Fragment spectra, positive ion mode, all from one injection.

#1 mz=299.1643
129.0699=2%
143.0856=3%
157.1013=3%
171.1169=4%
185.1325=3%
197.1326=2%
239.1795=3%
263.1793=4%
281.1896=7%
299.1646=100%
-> Tentative composition C19H23O3+. It comes off at 244 s.
Peak formulas, by exact mass: 129.0699 C10H9+ | 143.0856 C11H11+ | 157.1013 C12H13+ | 171.1169 C13H15+ | 185.1325 C14H17+ | 197.1326 C15H17+ | 299.1646 precursor

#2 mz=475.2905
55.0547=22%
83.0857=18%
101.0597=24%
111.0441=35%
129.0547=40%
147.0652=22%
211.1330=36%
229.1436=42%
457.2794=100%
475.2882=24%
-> Neutral losses: H2O to 457.2794. Tentative formulas, best first: C24H43O9+ 0.72; C25H39N4O5+ 0.26. Top candidate: [M+H]+ of C24H42O9. If C24H43O9+: main product ions: 457.2794 C24H41O8+, 229.1436 C12H21O4+, 211.1330 C12H19O3+, 147.0652 C6H11O4+, 129.0547 C6H9O3+, 111.0441 C6H7O2+, 101.0597 C5H9O2+, 83.0857 C6H11+, 55.0547 C4H7+. It comes off at 276 s.

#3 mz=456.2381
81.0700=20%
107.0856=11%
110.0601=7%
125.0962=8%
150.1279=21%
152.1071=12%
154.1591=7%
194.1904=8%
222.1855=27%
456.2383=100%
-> Tentative composition C26H34NO6+. This ion alone may not settle the call. It comes off at 288 s.
Peak formulas, by exact mass: 81.0700 C6H9+ | 107.0856 C8H11+ | 110.0601 C6H8NO+ | 125.0962 C8H13O+ | 150.1279 C10H16N+ | 152.1071 C9H14NO+ | 154.1591 C10H20N+ | 194.1904 C13H24N+ | 222.1855 C14H24NO+ | 456.2383 precursor

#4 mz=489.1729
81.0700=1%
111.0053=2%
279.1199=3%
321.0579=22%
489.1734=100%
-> Likely formula C23H30O10 ([M+Na]+, ion C23H30NaO10+). It comes off at 257 s.
Peak formulas, by exact mass: 81.0700 C6H9+ | 111.0053 C3H4NaO3+ | 279.1199 C13H20NaO5+ | 321.0579 C13H14NaO8+ | 489.1734 precursor

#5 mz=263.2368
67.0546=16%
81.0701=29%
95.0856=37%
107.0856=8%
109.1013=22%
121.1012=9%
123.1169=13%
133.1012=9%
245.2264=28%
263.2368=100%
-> Composition C18H31O+; not identified further. It comes off at 271 s.
Peak formulas, by exact mass: 67.0546 C5H7+ | 81.0701 C6H9+ | 95.0856 C7H11+ | 107.0856 C8H11+ | 109.1013 C8H13+ | 121.1012 C9H13+ | 123.1169 C9H15+ | 133.1012 C10H13+ | 245.2264 C18H29+ | 263.2368 precursor

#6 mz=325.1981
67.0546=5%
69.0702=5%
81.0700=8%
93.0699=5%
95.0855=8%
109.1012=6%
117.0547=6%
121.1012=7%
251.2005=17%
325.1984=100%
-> Fragments with one fitting formula: 121.1012 C9H13+, 117.0547 C5H9O3+, 109.1012 C8H13+, 95.0855 C7H11+, 93.0699 C7H9+, 81.0700 C6H9+, 69.0702 C5H9+, 67.0546 C5H7+. Tentative formulas, best first: C16H30NaO5+ 0.08. It comes off at 247 s.

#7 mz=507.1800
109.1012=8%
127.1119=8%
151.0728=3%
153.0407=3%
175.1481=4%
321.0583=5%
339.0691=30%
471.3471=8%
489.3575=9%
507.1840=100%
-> Fragments with one fitting formula: 127.1119 C8H15O+, 109.1012 C8H13+. It comes off at 241 s.

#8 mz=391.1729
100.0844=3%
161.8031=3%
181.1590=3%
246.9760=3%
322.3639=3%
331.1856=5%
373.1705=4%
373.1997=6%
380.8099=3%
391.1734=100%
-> Tentative composition C19H28NaO7+. This ion alone may not settle the call. It comes off at 219 s.

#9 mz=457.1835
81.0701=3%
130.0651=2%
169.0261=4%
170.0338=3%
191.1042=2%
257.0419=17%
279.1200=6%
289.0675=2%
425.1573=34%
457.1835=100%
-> Likely formula C23H30O8 ([M+Na]+, ion C23H30NaO8+). It comes off at 266 s.
Peak formulas, by exact mass: 81.0701 C6H9+ | 169.0261 C9H6NaO2+ | 191.1042 C10H16NaO2+ | 257.0419 C12H10NaO5+ | 279.1200 C13H20NaO5+ | 289.0675 C13H14NaO6+ | 425.1573 C22H26NaO7+ | 457.1835 precursor

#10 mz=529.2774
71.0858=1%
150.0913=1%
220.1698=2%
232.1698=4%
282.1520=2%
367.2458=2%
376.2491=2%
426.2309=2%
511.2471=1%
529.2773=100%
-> Fragments with one fitting formula: 71.0858 C5H11+. It comes off at 265 s.

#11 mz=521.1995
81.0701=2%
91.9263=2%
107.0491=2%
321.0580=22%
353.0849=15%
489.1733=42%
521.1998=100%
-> Tentative composition C24H34NaO11+. It comes off at 265 s.
Peak formulas, by exact mass: 81.0701 C6H9+ | 107.0491 C7H7O+ | 321.0580 C13H14NaO8+ | 353.0849 C14H18NaO9+ | 489.1733 C23H30NaO10+ | 521.1998 precursor

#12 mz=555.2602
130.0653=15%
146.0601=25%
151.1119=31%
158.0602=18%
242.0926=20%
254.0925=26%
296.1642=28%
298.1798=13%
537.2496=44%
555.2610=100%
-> Likely formula C32H34N4O5 ([M+H]+, ion C32H35N4O5+). It comes off at 270 s.
Peak formulas, by exact mass: 130.0653 C9H8N+ | 146.0601 C9H8NO+ | 151.1119 C10H15O+ | 158.0602 C10H8NO+ | 242.0926 C13H12N3O2+ | 254.0925 C14H12N3O2+ | 296.1642 C19H22NO2+ | 298.1798 C19H24NO2+ | 537.2496 C32H33N4O4+ | 555.2610 precursor

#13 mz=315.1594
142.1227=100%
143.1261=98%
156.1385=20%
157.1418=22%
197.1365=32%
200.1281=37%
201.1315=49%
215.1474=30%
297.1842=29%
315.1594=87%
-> Tentative composition C19H23O4+. Possibly formed in the source. It comes off at 266 s.

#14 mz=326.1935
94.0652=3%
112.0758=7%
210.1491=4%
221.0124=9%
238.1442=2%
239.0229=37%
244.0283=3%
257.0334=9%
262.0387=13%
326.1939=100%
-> Composition C15H29NNaO5+; not identified further. This ion alone may not settle the call. It comes off at 224 s.

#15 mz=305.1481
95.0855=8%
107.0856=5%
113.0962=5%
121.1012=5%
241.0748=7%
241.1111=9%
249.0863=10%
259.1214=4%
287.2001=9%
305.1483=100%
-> Neutral losses: C4H8 to 249.0863. Fragments with one fitting formula: 121.1012 C9H13+, 113.0962 C7H13O+, 107.0856 C8H11+, 95.0855 C7H11+. It comes off at 249 s.

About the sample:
Organism or sample type: Methylobacter tundripaludum
Acquired on: Q-Exactive
Preparation in this study: Q-Exactive LC-MS/MS with collision energy 15 or stepped; HPLC fractions of extract re-analysed.
This injection: method: stepped collision energy
Title: Methylobacter Natural Product Discovery
Tags: Natural Products, Mass spectrometry, MS/MS, Discovery
Accession: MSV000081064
